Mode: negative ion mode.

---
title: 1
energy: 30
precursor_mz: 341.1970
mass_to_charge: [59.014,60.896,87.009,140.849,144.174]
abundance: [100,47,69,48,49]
ion: ["C2H3O2-",null,"C3H3O3-",null,null]
Assignment: Ion formula probably C18H29O6-. (p = 0.64) The spectrum may be mixed. tR 9.9 min.

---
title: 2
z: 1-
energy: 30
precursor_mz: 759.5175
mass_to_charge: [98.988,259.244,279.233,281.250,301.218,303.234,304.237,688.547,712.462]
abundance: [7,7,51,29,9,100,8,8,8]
ion: [null,"C19H31-","C18H31O2-",null,"C20H29O2-","C20H31O2-",null,null,null]
Assignment: Ion formula probably C41H76O10P-. (p = 0.59). tR 9.9 min.

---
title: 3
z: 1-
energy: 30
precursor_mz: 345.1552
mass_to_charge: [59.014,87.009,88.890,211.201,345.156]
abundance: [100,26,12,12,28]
ion: ["C2H3O2-","C3H3O3-",null,null,"C16H25O8- (precursor)"]
Assignment: Ion formula probably C16H25O8-. (p = 0.85). tR 9.9 min.

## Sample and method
Sample origin: Caenorhabditis elegans
MS platform: Thermo Orbitrap ID-X Tribrid
Sample: material: whole worms (day 1 adults); medium: NGM plates with OP50, 51 mM NaCl; genotype: osm-8(dr170) mutant; time: day 1 adult; method: negative mode lipidomics, C18; chromatography: Reversed phase; Thermo Accucore Vanquish C18+ UHPLC (100 x 2.1mm, 1.5um)
Dataset: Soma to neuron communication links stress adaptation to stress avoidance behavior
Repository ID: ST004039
